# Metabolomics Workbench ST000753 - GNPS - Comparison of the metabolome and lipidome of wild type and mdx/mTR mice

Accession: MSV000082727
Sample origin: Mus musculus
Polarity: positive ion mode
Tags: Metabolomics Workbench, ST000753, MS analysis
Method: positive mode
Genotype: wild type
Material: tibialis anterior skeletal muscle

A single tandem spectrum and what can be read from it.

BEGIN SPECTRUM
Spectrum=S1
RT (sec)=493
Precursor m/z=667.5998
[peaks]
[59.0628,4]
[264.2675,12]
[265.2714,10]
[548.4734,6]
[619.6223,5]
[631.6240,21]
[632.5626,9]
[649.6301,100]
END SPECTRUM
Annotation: The ion is C40H79N2O5+. Another ion of the same compound would help confirm this.
